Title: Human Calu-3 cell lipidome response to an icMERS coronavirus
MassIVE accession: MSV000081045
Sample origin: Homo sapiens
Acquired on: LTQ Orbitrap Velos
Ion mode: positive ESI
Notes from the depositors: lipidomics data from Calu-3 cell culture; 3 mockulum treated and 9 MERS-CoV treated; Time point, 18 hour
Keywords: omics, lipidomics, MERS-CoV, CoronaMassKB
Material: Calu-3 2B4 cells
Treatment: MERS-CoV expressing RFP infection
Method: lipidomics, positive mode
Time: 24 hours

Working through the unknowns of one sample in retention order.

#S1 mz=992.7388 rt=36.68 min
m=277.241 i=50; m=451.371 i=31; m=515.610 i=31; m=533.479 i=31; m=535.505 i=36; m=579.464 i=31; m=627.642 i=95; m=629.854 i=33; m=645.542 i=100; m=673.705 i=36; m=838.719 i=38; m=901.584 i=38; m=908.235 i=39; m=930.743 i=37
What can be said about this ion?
Ion formula probably C57H102NO12+. A better scan would help confirm this.

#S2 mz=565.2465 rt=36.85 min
m=159.080 i=9 "C11H11O+"; m=213.163 i=8 "C16H21+"; m=215.143 i=27 "C15H19O+"; m=223.051 i=61 "C11H12O3P+"; m=241.062 i=7 "C11H14O4P+"; m=271.205 i=33 "C19H27O+"; m=279.114 i=54 "C15H20O3P+"; m=297.124 i=6 "C15H22O4P+"; m=335.176 i=16 "C19H28O3P+"; m=377.090 i=7 "C15H23O7P2+ loss of C14H20"; m=397.059 i=11 "C17H19O7P2+ loss of C12H24"; m=453.122 i=55 "C21H27O7P2+ loss of C8H16"; m=509.184 i=100 "C25H35O7P2+ loss of C4H8"; m=565.247 i=28 "C29H43O7P2+ precursor"
Which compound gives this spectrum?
Ion formula probably C29H43O7P2+.

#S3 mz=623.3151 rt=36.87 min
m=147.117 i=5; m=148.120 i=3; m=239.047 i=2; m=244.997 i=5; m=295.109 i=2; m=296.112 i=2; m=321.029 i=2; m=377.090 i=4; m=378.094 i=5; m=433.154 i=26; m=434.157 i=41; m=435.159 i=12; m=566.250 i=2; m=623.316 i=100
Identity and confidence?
Ion formula probably C33H51O7P2+. The selected precursor is its M+2 isotope peak.

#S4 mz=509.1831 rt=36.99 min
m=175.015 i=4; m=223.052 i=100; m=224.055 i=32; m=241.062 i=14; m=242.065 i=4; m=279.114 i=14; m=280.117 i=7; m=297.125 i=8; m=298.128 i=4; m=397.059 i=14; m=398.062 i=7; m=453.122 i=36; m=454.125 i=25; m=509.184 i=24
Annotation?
Likely metal adduct ion.

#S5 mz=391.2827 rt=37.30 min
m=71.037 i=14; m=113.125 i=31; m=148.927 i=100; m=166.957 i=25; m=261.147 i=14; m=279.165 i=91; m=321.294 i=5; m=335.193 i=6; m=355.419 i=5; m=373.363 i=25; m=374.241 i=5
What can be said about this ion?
Ion formula probably C24H39O4+. Much of the strong signal is not assigned to this ion.

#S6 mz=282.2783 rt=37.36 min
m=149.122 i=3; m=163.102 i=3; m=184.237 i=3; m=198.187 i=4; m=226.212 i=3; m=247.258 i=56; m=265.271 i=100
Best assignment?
Ion formula probably C18H36NO+. Much of the strong signal is not assigned to this ion.

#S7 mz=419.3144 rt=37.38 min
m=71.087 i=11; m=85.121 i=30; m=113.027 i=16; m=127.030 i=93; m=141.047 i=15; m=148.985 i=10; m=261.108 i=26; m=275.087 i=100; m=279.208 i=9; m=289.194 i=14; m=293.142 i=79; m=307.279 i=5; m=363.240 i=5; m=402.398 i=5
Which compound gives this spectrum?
Ion formula C26H43O4+; adduct and structure open. A better scan would help confirm this. Much of the strong signal is not assigned to this ion.

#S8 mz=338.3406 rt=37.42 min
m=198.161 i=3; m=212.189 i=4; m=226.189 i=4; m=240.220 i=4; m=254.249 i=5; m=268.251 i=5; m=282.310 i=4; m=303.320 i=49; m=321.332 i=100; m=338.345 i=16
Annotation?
Ion formula C22H44NO+; adduct and structure open. A better scan would help confirm this. Much of the strong signal is not assigned to this ion.

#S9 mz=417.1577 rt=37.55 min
m=117.010 i=3; m=147.020 i=8 "C5H8O3P+"; m=147.117 i=17 "C11H15+"; m=165.031 i=5; m=189.163 i=2 "C14H21+"; m=210.991 i=2 "C5H9O5P2+"; m=215.143 i=4 "C15H19O+"; m=223.052 i=5 "C11H12O3P+ loss of C8H19O3P"; m=229.002 i=23 "C5H11O6P2+ loss of C14H20"; m=279.114 i=4 "C15H20O3P+ loss of C4H11O3P"; m=305.033 i=6 "C11H15O6P2+ loss of C8H16"; m=361.095 i=12 "C15H23O6P2+ loss of C4H8"; m=361.192 i=2; m=417.158 i=100 "C19H31O6P2+ precursor"
Which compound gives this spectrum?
Ion C19H31O6P2+, likely [M+H]+ of C19H30O6P2; structure open.
Chance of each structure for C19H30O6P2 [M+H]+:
CC(C)(C)c1ccc(OP2OCC3(COP(O)OC3)CO2)c(C(C)(C)C)c1: 56%
other: 44%

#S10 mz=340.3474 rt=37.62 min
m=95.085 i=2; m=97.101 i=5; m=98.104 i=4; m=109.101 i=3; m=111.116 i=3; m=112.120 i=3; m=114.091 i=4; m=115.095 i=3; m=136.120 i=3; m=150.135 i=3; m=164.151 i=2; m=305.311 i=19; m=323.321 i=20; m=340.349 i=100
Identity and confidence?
Neutral losses: NH3 to 323.321, H2O + NH3 to 305.311. By mass alone: 114.091 C6H12NO+, 111.116 C8H15+, 109.101 C8H13+, 97.101 C7H13+, 95.085 C7H11+. No formula scored well. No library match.

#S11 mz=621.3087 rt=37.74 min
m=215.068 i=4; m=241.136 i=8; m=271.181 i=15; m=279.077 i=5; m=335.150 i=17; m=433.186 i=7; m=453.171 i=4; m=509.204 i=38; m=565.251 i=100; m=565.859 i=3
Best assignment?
Ion formula C33H51O7P2+; adduct and structure open. A better scan would help confirm this.

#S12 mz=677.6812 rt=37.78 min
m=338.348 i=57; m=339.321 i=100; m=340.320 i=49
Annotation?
Ion formula probably C44H87N2O2+. The selected precursor is its M+2 isotope peak.

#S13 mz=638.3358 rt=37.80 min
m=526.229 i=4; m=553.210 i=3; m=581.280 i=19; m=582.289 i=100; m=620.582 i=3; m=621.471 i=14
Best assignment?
Ion formula probably C33H54NO7P2+. Another ion of the same compound would help confirm this.

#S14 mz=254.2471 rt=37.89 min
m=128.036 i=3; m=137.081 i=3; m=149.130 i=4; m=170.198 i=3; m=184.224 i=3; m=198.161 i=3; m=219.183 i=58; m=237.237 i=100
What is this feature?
Ion formula C16H32NO+; adduct and structure open. A better scan would help confirm this. Much of the strong signal is not assigned to this ion.

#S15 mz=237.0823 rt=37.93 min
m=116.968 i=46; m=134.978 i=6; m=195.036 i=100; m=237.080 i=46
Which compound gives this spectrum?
Probably not a sample metabolite as such: calcium adduct ion, CaC8H21O3S+.

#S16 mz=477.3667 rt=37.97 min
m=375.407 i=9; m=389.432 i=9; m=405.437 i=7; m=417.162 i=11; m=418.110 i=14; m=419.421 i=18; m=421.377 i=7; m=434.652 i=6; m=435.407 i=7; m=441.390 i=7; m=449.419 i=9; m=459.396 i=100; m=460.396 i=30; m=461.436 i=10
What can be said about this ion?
Ion formula probably C28H49N2O4+. A better scan would help confirm this.

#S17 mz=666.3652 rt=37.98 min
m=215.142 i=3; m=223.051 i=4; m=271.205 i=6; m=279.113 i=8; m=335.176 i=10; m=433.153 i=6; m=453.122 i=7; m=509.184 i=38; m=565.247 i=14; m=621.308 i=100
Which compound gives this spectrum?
Neutral losses: C2H7N to 621.308. Ranked ion formulas (unconfirmed): C29H57NNaO14+, score 0.22. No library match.

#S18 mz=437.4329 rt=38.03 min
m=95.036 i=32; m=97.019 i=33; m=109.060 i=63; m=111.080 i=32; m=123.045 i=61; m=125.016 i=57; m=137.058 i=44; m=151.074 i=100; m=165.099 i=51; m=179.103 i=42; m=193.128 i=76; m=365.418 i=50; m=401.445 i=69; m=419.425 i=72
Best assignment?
Ion formula C29H57O2+; adduct and structure open. A better scan would help confirm this. Much of the strong signal is not assigned to this ion.

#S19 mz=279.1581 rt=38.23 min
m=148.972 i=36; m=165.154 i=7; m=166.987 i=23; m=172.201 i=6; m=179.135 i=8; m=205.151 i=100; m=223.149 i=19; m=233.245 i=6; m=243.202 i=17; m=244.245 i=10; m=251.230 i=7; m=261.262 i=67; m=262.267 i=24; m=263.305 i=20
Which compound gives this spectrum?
Ion formula probably C16H23O4+. Much of the strong signal is not assigned to this ion.

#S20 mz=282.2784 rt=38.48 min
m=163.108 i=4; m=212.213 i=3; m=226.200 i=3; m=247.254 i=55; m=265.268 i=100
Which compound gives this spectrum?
Ion formula C18H36NO+; adduct and structure open. A better scan would help confirm this. Much of the strong signal is not assigned to this ion.

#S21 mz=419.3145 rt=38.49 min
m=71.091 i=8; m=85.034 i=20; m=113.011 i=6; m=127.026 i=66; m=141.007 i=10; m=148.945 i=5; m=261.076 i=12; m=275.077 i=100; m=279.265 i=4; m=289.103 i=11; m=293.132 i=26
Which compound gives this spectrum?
Ion formula probably C26H43O4+. A better scan would help confirm this. Much of the strong signal is not assigned to this ion.

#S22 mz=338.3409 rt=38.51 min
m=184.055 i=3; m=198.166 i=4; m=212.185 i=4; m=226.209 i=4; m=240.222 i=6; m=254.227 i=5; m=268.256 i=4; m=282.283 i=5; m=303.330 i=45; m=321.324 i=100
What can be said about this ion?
Ion formula C22H44NO+; adduct and structure open. A better scan would help confirm this. Much of the strong signal is not assigned to this ion.

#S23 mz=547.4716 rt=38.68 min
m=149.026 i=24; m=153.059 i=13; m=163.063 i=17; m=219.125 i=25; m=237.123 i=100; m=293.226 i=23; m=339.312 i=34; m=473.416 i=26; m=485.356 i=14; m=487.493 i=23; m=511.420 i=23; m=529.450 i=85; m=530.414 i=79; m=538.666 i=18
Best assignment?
Ion formula C35H63O4+; adduct and structure open. A better scan would help confirm this.

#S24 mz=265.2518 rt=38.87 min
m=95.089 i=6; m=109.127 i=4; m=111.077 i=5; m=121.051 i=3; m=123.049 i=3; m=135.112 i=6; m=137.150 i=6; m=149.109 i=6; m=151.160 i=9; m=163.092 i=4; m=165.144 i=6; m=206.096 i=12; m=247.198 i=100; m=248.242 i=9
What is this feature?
Ion formula C18H33O+; adduct and structure open. A better scan would help confirm this. Much of the strong signal is not assigned to this ion.

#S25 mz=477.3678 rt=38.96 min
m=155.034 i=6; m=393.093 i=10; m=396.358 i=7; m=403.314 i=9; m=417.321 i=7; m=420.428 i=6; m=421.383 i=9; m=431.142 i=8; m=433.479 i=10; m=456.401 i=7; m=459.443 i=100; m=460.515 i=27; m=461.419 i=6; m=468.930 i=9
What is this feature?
Ion formula probably C28H49N2O4+. A better scan would help confirm this.

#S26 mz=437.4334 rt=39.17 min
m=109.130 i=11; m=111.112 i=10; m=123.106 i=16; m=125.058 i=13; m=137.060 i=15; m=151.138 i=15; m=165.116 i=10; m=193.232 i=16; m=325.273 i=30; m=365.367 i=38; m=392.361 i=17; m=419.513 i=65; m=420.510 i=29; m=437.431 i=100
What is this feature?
By mass alone: 137.060 C8H9O2+. No formula scored well. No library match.

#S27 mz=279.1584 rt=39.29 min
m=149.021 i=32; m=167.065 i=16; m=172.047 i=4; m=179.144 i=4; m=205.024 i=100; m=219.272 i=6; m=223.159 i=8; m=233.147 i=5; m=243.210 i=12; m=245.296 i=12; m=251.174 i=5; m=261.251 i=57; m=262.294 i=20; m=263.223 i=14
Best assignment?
Ion formula C16H23O4+; adduct and structure open. A better scan would help confirm this. Much of the strong signal is not assigned to this ion.

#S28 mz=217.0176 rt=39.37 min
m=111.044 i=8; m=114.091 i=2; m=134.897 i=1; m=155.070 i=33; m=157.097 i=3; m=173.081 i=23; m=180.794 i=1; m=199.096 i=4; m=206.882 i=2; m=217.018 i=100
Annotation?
By mass alone: 111.044 C6H7O2+. No formula scored well. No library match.

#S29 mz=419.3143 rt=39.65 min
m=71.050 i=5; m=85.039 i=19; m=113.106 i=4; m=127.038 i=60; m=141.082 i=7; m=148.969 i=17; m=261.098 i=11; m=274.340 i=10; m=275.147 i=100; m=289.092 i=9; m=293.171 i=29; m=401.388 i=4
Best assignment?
Ion formula probably C26H43O4+. A better scan would help confirm this. Much of the strong signal is not assigned to this ion.
